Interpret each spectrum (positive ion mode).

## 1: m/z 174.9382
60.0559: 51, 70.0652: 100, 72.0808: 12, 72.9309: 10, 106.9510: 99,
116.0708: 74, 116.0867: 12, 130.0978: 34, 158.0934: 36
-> No confident formula. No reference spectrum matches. Observed at 35 s. Energy setting: 32.

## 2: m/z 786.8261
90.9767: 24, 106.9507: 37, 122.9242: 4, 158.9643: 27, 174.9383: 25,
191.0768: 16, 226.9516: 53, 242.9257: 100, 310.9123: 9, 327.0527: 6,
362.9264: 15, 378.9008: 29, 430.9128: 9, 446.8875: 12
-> Likely salt cluster ion: C11H7O18F6Na9K+. Confidence 0.91. Observed at 35 s. Energy setting: 32.

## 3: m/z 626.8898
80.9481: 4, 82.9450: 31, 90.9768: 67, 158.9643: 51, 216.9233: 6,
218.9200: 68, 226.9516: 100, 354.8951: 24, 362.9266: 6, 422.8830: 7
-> Reads as inorganic or metal-containing ion. Confidence 0.65. Observed at 35 s. Energy setting: 32.

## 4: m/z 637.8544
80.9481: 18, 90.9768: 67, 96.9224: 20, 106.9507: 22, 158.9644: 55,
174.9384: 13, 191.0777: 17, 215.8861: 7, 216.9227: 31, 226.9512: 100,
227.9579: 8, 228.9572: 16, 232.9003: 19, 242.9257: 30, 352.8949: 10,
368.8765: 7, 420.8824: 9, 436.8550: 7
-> Reads as inorganic or metal-containing ion. Confidence 0.80. Observed at 35 s. Energy setting: 32.

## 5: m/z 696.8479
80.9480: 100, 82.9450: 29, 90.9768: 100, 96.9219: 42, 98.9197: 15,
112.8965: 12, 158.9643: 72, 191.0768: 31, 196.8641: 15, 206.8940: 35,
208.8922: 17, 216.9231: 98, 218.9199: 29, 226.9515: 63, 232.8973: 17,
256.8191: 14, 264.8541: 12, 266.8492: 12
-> Reads as inorganic or metal-containing ion. Confidence 0.65. Observed at 36 s. Energy setting: 32.

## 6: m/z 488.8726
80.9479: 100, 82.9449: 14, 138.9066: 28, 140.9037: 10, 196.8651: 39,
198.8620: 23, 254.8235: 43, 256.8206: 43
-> Reads as inorganic or metal-containing ion. Confidence 0.80. Observed at 37 s. Energy setting: 32.

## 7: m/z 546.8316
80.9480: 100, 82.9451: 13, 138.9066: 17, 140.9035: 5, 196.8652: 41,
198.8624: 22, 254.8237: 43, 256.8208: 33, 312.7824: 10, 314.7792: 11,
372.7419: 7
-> Reads as inorganic or metal-containing ion. Confidence 0.80. Observed at 37 s. Energy setting: 32.

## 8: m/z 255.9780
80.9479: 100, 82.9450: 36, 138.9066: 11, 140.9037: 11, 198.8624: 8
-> Reads as inorganic or metal-containing ion. Confidence 0.80. Observed at 37 s. Energy setting: 32.

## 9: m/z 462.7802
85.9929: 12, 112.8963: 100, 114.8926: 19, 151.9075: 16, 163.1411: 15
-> Reads as inorganic or metal-containing ion. Confidence 0.65. Observed at 37 s. Energy setting: 32.

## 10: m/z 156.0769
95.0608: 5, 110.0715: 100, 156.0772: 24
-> C6H9N3O2, seen as [M+H]+; assigned to histidine, NC(Cc1c[nH]cn1)C(=O)O. Class: Carboxylic acids and derivatives. Confidence 0.95. Observed at 37 s. Energy setting: 32.
Ranked candidates for C6H9N3O2 [M+H]+: 0.95 histidine, NC(Cc1c[nH]cn1)C(=O)O; 0.05 other
Peak assignments: 95.0608: C5H7N2+; 110.0715: C5H8N3+ histidine immonium; 156.0772: C6H10N3O2+ (precursor)

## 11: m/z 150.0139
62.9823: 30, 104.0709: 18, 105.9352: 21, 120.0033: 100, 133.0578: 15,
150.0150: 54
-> Mass differences fit CH2O to 120.0033. No confident formula. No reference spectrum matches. Observed at 37 s. Energy setting: 32.

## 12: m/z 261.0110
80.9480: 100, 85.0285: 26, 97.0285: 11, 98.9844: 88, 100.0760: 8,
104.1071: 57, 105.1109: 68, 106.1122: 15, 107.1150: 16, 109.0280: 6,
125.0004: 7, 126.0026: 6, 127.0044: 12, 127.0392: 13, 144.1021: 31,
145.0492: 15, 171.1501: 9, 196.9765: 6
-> Mass differences fit C6H12O6 to 80.9480. Small ions: 97.0285 C5H5O2+. No confident formula. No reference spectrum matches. Observed at 39 s. Energy setting: 32.

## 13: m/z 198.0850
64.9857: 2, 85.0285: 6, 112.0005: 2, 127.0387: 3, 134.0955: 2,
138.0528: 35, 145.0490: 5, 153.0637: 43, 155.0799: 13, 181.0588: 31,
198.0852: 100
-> [M+Na]+ of C6H13N3O3, probably Citrulline, NC(=O)NCCCC(N)C(=O)O. Class: Carboxylic acids and derivatives. Confidence 0.87. Observed at 40 s. Energy setting: 32.
Ranked candidates for C6H13N3O3 [M+Na]+: 0.87 Citrulline, NC(=O)NCCCC(N)C(=O)O; 0.13 other
Peak assignments: 85.0285: C4H5O2+; 112.0005: C2H3NNaO3+; 138.0528: C5H9NNaO2+; 153.0637: C5H10N2NaO2+; 155.0799: C5H12N2NaO2+; 181.0588: C6H10N2NaO3+; 198.0852: C6H13N3NaO3+ (precursor)

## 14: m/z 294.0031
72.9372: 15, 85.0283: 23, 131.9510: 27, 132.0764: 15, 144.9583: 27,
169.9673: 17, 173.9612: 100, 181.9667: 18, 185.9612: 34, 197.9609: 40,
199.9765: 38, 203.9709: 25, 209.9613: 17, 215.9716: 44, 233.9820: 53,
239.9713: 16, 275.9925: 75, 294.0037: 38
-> Reads as inorganic or metal-containing ion. Confidence 0.80. Observed at 41 s. Energy setting: 32.

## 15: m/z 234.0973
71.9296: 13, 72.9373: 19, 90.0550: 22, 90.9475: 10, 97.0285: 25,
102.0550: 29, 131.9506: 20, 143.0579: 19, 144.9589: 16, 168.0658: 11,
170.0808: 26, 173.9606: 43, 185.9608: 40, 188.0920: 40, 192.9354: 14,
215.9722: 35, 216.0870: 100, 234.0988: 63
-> Tentative composition C9H16NO6+. Confidence 0.81. Observed at 41 s. Energy setting: 32.
Ranked candidates for C9H17NO7 [M+H-H2O]+: 0.30 CC(NC(C=O)C(O)C(O)C(O)CO)C(=O)O; 0.10 N-(1-Deoxy-1-fructosyl)alanine, CC(NCC1(O)OC(CO)C(O)C1O)C(=O)O; 0.04 N-(1-deoxy-fructopyranos-1-yl)-alanine betaine, CC(NCC1(O)OCC(O)C(O)C1O)C(=O)O; 0.56 other
Peak assignments: 90.0550: C3H8NO2+; 97.0285: C5H5O2+; 102.0550: C4H8NO2+; 168.0658: C8H10NO3+; 170.0808: C8H12NO3+; 188.0920: C8H14NO4+; 216.0870: C9H14NO5+; 234.0988: C9H16NO6+ (precursor)

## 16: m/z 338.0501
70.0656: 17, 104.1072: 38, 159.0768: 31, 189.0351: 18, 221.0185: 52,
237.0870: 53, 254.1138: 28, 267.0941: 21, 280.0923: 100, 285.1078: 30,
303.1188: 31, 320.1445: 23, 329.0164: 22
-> Small ions: 159.0768 C6H11N2O3+, 104.1072 C5H14NO+, 70.0656 C4H8N+. Possible markers: 104.1072 (choline), 70.0656 (proline immonium). No confident formula. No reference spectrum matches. Observed at 42 s. Energy setting: 32.

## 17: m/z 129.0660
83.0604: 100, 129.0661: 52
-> Ion C5H9N2O2+, likely [M+H]+ of C5H8N2O2; structure open. Class: Carboxylic acids and derivatives. Confidence 0.83. Observed at 42 s. Energy setting: 32.
Peak assignments: 83.0604: C4H7N2+; 129.0661: C5H9N2O2+ (precursor)

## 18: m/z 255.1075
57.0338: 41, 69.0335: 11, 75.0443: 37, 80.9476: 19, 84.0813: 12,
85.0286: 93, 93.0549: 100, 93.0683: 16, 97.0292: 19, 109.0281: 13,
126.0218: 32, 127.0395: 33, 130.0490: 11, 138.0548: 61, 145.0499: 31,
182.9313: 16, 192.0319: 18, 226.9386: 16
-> Mass differences fit C6H10O5 to 93.0549, C6H12O6 to 75.0443. Small ions: 138.0548 C7H8NO2+, 127.0395 C6H7O3+, 93.0549 C3H9O3+, 84.0813 C5H10N+, 75.0443 C3H7O2+, 57.0338 C3H5O+. No confident formula. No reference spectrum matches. Observed at 43 s. Energy setting: 32.

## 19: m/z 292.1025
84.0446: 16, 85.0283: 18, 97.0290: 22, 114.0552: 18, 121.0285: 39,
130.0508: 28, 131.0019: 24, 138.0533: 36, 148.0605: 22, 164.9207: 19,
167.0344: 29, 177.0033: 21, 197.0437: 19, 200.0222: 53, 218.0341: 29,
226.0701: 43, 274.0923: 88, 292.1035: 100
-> Composition C11H18NO8+; not identified further. Confidence 0.97. Observed at 44 s. Energy setting: 32.
Ranked candidates: 0.30 N-acetylneuraminate, CC(=O)NC1C(O)CC(O)(C(=O)O)OC1C(O)C(O)CO as [M+H-H2O]+; 0.15 5-N-Acetyl-2-deoxy-2,3-didehydro-neuraminic acid, CC(=O)NC1C(O)C=C(C(=O)O)OC1C(O)C(O)CO as [M+H]+; 0.08 N-acetyl-2,7-anhydro-alpha-neuraminic acid, CC(=O)NC1C(O)CC2(C(=O)O)OC(C(O)CO)C1O2 as [M+H]+; 0.06 CC(=O)NC1C2CC(O)(OC1C(O)C(O)CO)C(=O)O2 as [M+H]+; 0.06 CC(=O)NC1C2CC(O)(C(=O)O)OC1C(O)C(CO)O2 as [M+H]+; 0.35 other
Peak assignments: 84.0446: C4H6NO+; 85.0283: C4H5O2+; 97.0290: C5H5O2+; 114.0552: C5H8NO2+; 121.0285: C7H5O2+; 130.0508: C5H8NO3+; 148.0605: C5H10NO4+; 167.0344: C8H7O4+; 177.0033: C5H5O7+; 197.0437: C9H9O5+; 274.0923: C11H16NO7+; 292.1035: C11H18NO8+ (precursor)

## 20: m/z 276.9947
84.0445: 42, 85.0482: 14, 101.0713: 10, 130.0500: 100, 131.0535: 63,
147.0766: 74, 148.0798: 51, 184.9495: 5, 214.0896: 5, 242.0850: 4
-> No confident formula. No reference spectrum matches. Observed at 44 s. Energy setting: 32.

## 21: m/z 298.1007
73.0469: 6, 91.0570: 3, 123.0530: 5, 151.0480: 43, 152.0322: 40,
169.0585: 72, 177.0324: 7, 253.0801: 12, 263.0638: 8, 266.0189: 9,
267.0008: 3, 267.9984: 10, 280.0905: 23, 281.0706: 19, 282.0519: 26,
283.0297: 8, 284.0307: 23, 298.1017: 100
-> [M+Na]+ of C10H17N3O6, probably gamma-Glutamylglutamine, NC(=O)CCC(NC(=O)CCC(N)C(=O)O)C(=O)O. Confidence 0.81. The spectrum may be mixed. Observed at 44 s. Energy setting: 32.
Ranked candidates for C10H17N3O6 [M+Na]+: 0.81 gamma-Glutamylglutamine, NC(=O)CCC(NC(=O)CCC(N)C(=O)O)C(=O)O; 0.19 other
Peak assignments: 123.0530: C4H8N2NaO+; 151.0480: C5H8N2NaO2+; 152.0322: C5H7NNaO3+; 169.0585: C5H10N2NaO3+; 253.0801: C9H14N2NaO5+; 280.0905: C10H15N3NaO5+; 298.1017: C10H17N3NaO6+ (precursor)

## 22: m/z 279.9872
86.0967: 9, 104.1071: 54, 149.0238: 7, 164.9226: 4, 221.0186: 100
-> No confident formula. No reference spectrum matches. The spectrum may be mixed. Observed at 44 s. Energy setting: 32.

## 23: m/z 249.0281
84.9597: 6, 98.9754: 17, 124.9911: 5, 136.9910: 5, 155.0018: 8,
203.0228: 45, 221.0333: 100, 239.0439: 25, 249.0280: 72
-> Likely calcium adduct ion: CaC7H13O7+. Confidence 0.95. Observed at 45 s. Energy setting: 32.

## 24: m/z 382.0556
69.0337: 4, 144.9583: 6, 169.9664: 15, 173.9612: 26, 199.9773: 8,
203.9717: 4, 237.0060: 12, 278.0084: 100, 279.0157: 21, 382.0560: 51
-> Candidate ion formulas, none certain: C11H16N3O10S+ (83% of fragment height). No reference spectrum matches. Observed at 46 s. Energy setting: 32.

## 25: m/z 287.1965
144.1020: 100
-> Composition C14H27N2O4+; not identified further. This scan alone may not settle the call. Confidence 0.90. Observed at 46 s. Energy setting: 32.
Peak assignments: 144.1020: C7H14NO2+

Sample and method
Source: Homo sapiens
MS platform: Thermo Q Exactive HF-X Orbitrap
Material: NIST SRM 1950 blood plasma
Run type: standard
Run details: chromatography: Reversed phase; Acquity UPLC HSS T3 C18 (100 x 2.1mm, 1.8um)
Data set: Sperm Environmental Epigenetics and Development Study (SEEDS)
